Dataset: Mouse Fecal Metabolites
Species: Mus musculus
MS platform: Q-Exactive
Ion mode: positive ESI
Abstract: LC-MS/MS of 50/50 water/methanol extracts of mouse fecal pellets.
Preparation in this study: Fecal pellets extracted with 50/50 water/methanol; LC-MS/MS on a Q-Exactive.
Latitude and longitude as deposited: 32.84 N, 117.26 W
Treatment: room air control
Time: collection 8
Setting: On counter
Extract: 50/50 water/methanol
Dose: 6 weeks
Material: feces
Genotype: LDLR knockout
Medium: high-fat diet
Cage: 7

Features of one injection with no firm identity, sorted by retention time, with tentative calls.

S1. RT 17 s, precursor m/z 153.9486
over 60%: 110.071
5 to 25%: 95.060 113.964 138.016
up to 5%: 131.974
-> Likely inorganic or metal-containing ion. A better scan would help confirm this.

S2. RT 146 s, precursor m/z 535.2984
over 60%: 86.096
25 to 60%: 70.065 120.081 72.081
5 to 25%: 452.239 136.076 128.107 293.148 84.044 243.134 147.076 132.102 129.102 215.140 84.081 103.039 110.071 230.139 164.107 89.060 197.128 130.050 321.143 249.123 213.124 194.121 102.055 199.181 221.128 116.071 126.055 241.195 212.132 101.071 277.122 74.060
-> Low-mass fragments fit 130.050 C5H8NO3+, 120.081 C8H10N+, 116.071 C5H10NO2+, 103.039 C4H7O3+, 102.055 C4H8NO2+, 101.071 C4H9N2O+, 89.060 C4H9O2+, 86.096 C5H12N+, 84.081 C5H10N+, 84.044 C4H6NO+, 74.060 C3H8NO+, 72.081 C4H10N+, 70.065 C4H8N+. Often a marker: 120.081 (phenylalanine immonium), 86.096 (leucine or isoleucine immonium), 84.044 (glutamate or glutamine fragment); isomers are possible.

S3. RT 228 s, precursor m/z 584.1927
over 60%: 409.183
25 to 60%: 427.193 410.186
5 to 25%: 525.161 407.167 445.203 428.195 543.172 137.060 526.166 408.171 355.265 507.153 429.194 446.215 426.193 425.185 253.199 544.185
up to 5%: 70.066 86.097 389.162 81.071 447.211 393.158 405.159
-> Candidate ion formulas, none certain: C28H35NNaO9S+, score 0.16.

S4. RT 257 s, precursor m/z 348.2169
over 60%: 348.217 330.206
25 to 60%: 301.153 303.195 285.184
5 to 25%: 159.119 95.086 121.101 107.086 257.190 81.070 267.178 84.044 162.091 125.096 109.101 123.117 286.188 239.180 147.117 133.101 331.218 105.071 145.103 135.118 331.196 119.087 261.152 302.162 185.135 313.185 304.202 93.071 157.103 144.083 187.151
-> Best ion formula, uncertain: C20H30NO4+.
Peaks: 81.070: C6H9+ | 84.044: C4H6NO+ | 93.071: C7H9+ | 95.086: C7H11+ | 105.071: C8H9+ | 107.086: C8H11+ | 109.101: C8H13+ | 119.087: C9H11+ | 121.101: C9H13+ | 123.117: C9H15+ | 125.096: C8H13O+ | 133.101: C10H13+ | 147.117: C11H15+ | 162.091: C10H12NO+ | 239.180: C18H23+ | 257.190: C18H25O+ (loss of C2H5NO3) | 285.184: C19H25O2+ (loss of CH5NO2) | 303.195: C19H27O3+ (loss of CH3NO) | 330.206: C20H28NO3+ (loss of H2O) | 348.217: C20H30NO4+ (precursor)

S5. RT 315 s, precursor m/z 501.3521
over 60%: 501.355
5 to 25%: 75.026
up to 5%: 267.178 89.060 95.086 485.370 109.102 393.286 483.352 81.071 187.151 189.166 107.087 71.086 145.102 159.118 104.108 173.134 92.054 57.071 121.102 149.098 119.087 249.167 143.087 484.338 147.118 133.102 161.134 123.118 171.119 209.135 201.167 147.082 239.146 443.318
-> Low-mass fragments fit 145.102 C11H13+, 143.087 C11H11+, 133.102 C10H13+, 123.118 C9H15+, 121.102 C9H13+, 119.087 C9H11+, 109.102 C8H13+, 107.087 C8H11+, 104.108 C5H14NO+, 95.086 C7H11+, 89.060 C4H9O2+, 81.071 C6H9+, 71.086 C5H11+, 57.071 C4H9+. Often a marker: 104.108 (choline), 89.060 (polyethylene glycol unit); isomers are possible.
